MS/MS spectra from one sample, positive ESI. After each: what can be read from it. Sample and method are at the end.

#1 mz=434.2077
x 108.043; h 0.12; annotation C6H6NO+
x 120.079; h 0.10
x 129.068; h 0.05; annotation C10H9+
x 134.059; h 0.33; annotation C8H8NO+
x 135.061; h 0.04
x 146.094; h 0.05
x 150.053; h 0.06
x 156.011; h 0.06; annotation C6H6NO2S+
x 158.095; h 0.04
x 162.065; h 0.08; annotation C8H8N3O+
x 180.103; h 0.03
x 198.020; h 1.00
x 199.023; h 0.13
x 200.018; h 0.06
x 200.142; h 0.04; annotation C14H18N+
x 202.157; h 0.06
x 283.109; h 0.18
x 434.210; h 0.05; annotation C22H32N3O4S+ precursor
ID: [M+H]+ of C22H31N3O4S, probably CC(=O)Nc1ccc(S(=O)(=O)N(CC(C)C)CC(O)C(N)Cc2ccccc2)cc1. Likely class: Benzene and substituted derivatives. Retention time: 4.0 min.
Chance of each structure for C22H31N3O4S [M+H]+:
- CC(=O)Nc1ccc(S(=O)(=O)N(CC(C)C)CC(O)C(N)Cc2ccccc2)cc1 (76%)
- something else (24%)

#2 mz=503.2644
x 87.043; h 0.22; annotation C4H7O2+
x 89.059; h 0.74; annotation C4H9O2+
x 124.075; h 0.24
x 133.085; h 0.60; annotation C6H13O3+
x 155.068; h 0.18; annotation C6H12NaO3+
x 162.114; h 0.19
x 180.101; h 0.17
x 193.087; h 0.18; annotation C11H13O3+
x 261.128; h 0.27; annotation C19H17O+
x 305.153; h 0.21
x 343.165; h 0.30
x 349.180; h 0.44; annotation C23H25O3+ loss of C3H15NaO5
x 393.205; h 0.49
x 437.231; h 0.76
x 481.257; h 0.85
x 482.266; h 0.24
x 501.255; h 0.57
x 503.260; h 1.00; annotation C26H40NaO8+ precursor
ID: Tentative composition C26H40NaO8+. Another ion of the same compound would help confirm this. Retention time: 4.0 min.

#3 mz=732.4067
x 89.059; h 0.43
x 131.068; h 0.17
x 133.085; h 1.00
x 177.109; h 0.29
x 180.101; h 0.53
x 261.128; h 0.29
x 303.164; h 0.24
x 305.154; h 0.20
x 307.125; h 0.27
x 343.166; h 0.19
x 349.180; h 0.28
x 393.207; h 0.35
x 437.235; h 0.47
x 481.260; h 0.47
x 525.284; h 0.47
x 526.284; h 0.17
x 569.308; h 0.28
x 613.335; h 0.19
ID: Small ions: 89.059 C4H9O2+. Commonly read as 89.059 (polyethylene glycol unit), though other structures fit. Retention time: 4.0 min.

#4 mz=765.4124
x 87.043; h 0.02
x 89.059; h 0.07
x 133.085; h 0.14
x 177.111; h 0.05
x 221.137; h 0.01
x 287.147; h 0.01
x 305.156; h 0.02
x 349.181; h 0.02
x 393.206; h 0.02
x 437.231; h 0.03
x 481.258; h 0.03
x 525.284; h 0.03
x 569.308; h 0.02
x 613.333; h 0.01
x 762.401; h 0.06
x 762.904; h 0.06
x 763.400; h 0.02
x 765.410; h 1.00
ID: Small ions: 89.059 C4H9O2+, 87.043 C4H7O2+. Commonly read as 89.059 (polyethylene glycol unit), though other structures fit. Retention time: 4.1 min.

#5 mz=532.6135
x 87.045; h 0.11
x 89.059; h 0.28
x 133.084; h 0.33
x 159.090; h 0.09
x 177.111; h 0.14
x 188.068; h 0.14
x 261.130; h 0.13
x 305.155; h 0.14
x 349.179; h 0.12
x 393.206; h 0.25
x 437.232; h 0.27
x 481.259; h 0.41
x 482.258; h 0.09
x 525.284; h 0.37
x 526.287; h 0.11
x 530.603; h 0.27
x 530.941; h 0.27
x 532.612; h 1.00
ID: Small ions: 89.059 C4H9O2+, 87.045 C4H7O2+. Commonly read as 89.059 (polyethylene glycol unit), though other structures fit. Retention time: 4.1 min.

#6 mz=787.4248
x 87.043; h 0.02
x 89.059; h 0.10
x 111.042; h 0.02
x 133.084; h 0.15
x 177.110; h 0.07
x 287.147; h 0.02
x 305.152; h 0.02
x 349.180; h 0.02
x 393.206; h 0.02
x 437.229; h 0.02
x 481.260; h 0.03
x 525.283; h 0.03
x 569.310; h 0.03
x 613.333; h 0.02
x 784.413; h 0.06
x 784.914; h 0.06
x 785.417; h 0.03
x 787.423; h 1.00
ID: Small ions: 89.059 C4H9O2+, 87.043 C4H7O2+. Commonly read as 89.059 (polyethylene glycol unit), though other structures fit. Retention time: 4.1 min.

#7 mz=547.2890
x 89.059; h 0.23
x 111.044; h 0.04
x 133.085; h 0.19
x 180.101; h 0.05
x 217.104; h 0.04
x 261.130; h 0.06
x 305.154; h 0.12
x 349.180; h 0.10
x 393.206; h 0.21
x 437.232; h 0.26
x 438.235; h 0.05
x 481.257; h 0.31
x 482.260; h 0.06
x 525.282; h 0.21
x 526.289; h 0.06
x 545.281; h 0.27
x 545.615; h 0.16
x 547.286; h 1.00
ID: Small ions: 89.059 C4H9O2+. Commonly read as 89.059 (polyethylene glycol unit), though other structures fit. Retention time: 4.1 min.

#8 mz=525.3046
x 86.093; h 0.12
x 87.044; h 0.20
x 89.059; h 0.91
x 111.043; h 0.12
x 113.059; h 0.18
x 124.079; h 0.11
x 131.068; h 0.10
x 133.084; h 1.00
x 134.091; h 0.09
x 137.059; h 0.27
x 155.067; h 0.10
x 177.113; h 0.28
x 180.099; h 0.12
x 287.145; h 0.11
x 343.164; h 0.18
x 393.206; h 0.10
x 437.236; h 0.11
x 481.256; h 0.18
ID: Small ions: 89.059 C4H9O2+, 87.044 C4H7O2+. Commonly read as 89.059 (polyethylene glycol unit), though other structures fit. Retention time: 4.1 min.

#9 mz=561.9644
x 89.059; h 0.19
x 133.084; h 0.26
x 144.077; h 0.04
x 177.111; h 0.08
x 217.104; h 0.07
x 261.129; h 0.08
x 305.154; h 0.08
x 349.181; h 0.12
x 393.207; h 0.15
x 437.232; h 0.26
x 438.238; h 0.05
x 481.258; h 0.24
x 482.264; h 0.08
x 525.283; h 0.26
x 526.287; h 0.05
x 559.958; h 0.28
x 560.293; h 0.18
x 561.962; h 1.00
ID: Small ions: 89.059 C4H9O2+. Commonly read as 89.059 (polyethylene glycol unit), though other structures fit. Retention time: 4.1 min.

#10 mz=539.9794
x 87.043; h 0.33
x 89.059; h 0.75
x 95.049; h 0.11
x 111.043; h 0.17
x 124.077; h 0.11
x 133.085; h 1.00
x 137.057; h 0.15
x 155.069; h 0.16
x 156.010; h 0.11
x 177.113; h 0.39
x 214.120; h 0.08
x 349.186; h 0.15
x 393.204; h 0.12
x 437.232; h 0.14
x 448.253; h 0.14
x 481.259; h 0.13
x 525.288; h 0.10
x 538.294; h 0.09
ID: Small ions: 124.077 C7H10NO+, 89.059 C4H9O2+, 87.043 C4H7O2+. Commonly read as 89.059 (polyethylene glycol unit), though other structures fit. Retention time: 4.1 min.

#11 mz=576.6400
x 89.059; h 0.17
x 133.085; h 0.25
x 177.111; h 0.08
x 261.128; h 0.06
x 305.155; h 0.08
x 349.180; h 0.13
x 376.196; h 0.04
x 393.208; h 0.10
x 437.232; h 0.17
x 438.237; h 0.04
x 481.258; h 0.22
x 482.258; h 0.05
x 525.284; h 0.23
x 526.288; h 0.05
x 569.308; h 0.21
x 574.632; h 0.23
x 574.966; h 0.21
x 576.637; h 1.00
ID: Small ions: 89.059 C4H9O2+. Commonly read as 89.059 (polyethylene glycol unit), though other structures fit. Retention time: 4.2 min.

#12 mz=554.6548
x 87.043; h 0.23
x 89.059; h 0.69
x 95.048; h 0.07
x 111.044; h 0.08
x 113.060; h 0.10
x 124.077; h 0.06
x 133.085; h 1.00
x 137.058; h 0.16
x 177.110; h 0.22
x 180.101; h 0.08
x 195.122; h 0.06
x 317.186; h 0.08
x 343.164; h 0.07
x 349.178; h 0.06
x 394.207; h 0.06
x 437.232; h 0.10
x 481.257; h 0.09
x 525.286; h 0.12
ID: Small ions: 124.077 C7H10NO+, 89.059 C4H9O2+, 87.043 C4H7O2+. Commonly read as 89.059 (polyethylene glycol unit), though other structures fit. Retention time: 4.2 min.

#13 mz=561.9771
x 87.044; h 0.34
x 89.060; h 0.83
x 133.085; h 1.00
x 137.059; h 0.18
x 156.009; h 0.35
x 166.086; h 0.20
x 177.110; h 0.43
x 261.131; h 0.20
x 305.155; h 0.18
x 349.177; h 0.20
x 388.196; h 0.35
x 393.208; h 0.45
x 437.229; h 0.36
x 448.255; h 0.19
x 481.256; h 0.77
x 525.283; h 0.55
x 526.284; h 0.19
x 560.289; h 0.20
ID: Small ions: 89.060 C4H9O2+, 87.044 C4H7O2+. Commonly read as 89.060 (polyethylene glycol unit), though other structures fit. Retention time: 4.2 min.

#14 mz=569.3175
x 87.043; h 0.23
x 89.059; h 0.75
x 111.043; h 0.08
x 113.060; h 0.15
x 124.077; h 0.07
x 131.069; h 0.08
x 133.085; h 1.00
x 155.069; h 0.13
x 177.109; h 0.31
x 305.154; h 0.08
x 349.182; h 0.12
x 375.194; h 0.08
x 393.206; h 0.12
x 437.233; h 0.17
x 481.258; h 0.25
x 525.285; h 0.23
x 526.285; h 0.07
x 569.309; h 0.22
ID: Small ions: 124.077 C7H10NO+, 89.059 C4H9O2+. Commonly read as 89.059 (polyethylene glycol unit), though other structures fit. Retention time: 4.2 min.

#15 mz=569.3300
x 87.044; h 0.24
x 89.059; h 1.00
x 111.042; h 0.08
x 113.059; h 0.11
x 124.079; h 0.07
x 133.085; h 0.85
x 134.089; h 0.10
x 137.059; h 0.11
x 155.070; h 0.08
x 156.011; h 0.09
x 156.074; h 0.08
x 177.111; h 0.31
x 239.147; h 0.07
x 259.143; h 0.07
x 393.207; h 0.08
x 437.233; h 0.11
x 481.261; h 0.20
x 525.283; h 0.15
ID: Small ions: 89.059 C4H9O2+, 87.044 C4H7O2+. Commonly read as 89.059 (polyethylene glycol unit), though other structures fit. Retention time: 4.2 min.

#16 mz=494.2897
x 125.107; h 0.02
x 267.113; h 0.03
x 396.324; h 0.50; annotation C27H42NO+ loss of H2O4S
x 397.326; h 0.18
x 398.331; h 0.03
x 414.334; h 1.00; annotation C27H44NO2+ loss of SO3
x 415.337; h 0.35
x 416.337; h 0.04
x 433.196; h 0.02
x 434.203; h 0.04
x 494.288; h 0.13; annotation C27H44NO5S+ precursor
ID: Likely formula C27H43NO5S ([M+H]+, ion C27H44NO5S+). Retention time: 4.2 min.

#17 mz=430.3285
x 100.074; h 0.03; annotation C5H10NO+
x 128.070; h 0.20; annotation C6H10NO2+
x 129.071; h 0.02
x 133.098; h 0.02
x 140.106; h 0.02; annotation C8H14NO+
x 147.116; h 0.02; annotation C11H15+
x 156.101; h 0.03; annotation C8H14NO2+
x 161.131; h 0.06
x 166.085; h 0.02
x 180.101; h 0.03; annotation C10H14NO2+
x 185.129; h 0.02
x 255.208; h 0.03; annotation C19H27+ loss of C8H17NO3
x 273.220; h 0.02; annotation C19H29O+ loss of C8H15NO2
x 343.168; h 0.02
x 344.164; h 0.02
x 412.315; h 0.02
x 428.309; h 0.02
x 430.328; h 1.00; annotation C27H44NO3+ precursor
ID: The ion is C27H44NO3+. A better scan would help confirm this. Retention time: 4.2 min.

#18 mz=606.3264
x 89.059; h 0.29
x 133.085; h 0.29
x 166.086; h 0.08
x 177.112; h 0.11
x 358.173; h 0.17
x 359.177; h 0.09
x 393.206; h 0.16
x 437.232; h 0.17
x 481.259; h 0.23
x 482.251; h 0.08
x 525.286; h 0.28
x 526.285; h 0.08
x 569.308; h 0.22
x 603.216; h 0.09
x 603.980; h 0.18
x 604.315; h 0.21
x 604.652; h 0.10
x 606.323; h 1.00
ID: Small ions: 89.059 C4H9O2+. Commonly read as 89.059 (polyethylene glycol unit), though other structures fit. Retention time: 4.2 min.

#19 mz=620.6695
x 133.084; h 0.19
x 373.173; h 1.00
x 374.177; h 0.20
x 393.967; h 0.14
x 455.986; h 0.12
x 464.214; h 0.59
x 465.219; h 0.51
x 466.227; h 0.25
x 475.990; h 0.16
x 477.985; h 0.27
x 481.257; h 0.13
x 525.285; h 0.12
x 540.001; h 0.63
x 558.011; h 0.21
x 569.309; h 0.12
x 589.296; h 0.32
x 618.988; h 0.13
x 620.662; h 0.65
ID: Reads as inorganic or metal-containing ion. A better scan would help confirm this. Retention time: 4.2 min.

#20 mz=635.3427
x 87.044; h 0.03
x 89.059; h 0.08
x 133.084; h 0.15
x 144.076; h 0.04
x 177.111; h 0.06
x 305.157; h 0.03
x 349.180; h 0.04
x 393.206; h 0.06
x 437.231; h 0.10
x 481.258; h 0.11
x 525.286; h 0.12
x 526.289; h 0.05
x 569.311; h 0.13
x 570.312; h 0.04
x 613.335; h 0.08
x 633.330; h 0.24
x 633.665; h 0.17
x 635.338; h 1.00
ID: Small ions: 144.076 C5H10N3O2+, 89.059 C4H9O2+, 87.044 C4H7O2+. Commonly read as 89.059 (polyethylene glycol unit), though other structures fit. Retention time: 4.3 min.

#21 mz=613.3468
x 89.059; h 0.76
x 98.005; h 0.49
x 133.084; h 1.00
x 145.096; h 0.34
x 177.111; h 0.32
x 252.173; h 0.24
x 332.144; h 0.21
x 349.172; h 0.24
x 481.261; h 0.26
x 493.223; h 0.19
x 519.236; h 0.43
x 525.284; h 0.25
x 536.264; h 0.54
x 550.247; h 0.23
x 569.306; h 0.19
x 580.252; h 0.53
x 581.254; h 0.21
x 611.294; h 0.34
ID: Small ions: 145.096 C6H13N2O2+, 89.059 C4H9O2+. Commonly read as 89.059 (polyethylene glycol unit), though other structures fit. Retention time: 4.3 min.

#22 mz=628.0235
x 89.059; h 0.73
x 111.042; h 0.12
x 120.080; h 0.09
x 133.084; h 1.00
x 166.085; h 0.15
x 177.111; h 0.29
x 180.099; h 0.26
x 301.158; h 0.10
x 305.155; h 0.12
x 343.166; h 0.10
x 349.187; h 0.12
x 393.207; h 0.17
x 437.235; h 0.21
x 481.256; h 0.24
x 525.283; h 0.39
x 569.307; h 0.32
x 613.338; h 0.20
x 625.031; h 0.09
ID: Small ions: 89.059 C4H9O2+. Commonly read as 89.059 (polyethylene glycol unit), though other structures fit. Retention time: 4.3 min.

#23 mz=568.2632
x 108.043; h 0.09; annotation C6H6NO+
x 120.079; h 0.07; annotation C8H10N+
x 129.068; h 0.07
x 146.095; h 0.04
x 156.010; h 1.00
x 157.013; h 0.09
x 158.006; h 0.04
x 189.100; h 0.05
x 200.142; h 0.03
x 202.157; h 0.11
x 241.098; h 0.16; annotation C14H13N2O2+
x 245.163; h 0.26
x 246.166; h 0.05
x 261.158; h 0.06; annotation C15H21N2O2+
x 263.172; h 0.04
x 392.196; h 0.22
x 393.199; h 0.06
x 418.175; h 0.05; annotation C24H24N3O4+ loss of C3H18O4S
ID: Likely formula C27H41N3O8S ([M+H]+, ion C27H42N3O8S+). Retention time: 4.3 min.

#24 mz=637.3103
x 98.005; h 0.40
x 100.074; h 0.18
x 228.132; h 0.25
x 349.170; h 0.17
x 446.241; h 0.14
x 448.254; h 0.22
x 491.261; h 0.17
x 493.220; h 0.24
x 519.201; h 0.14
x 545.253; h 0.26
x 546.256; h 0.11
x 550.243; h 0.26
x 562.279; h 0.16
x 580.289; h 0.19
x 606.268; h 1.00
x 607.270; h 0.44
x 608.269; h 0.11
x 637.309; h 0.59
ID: Precursor loses CH5N to 606.268, C2H5NO2 to 562.279. Retention time: 4.4 min.

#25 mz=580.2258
x 69.033; h 0.27; annotation C4H5O+
x 113.058; h 0.57
x 120.081; h 0.12
x 125.105; h 0.11
x 129.069; h 0.11; annotation C10H9+
x 156.010; h 1.00; annotation C6H3FNO3+
x 172.005; h 0.30; annotation C6H3FNO4+
x 202.157; h 0.21
x 234.169; h 0.12
x 245.161; h 0.23; annotation C10H21N4O3+
x 261.154; h 0.16
x 263.172; h 0.11; annotation C10H23N4O4+
x 390.212; h 0.11
x 406.176; h 0.40
x 407.214; h 0.11
x 422.171; h 0.40
x 424.184; h 0.20
x 549.265; h 0.13
ID: Tentative composition C26H35FN5O7S+. Another ion of the same compound would help confirm this. Retention time: 4.4 min.

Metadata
Species: Homo sapiens
Instrument: maXis
Preparation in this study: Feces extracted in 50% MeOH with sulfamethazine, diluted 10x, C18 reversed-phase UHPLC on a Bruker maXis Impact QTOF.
Material: feces
Clinical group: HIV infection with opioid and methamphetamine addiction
Treatment: no buffer
Extract: 50% methanol
Method: C18 RP-UHPLC, Bruker maXis Impact
Project: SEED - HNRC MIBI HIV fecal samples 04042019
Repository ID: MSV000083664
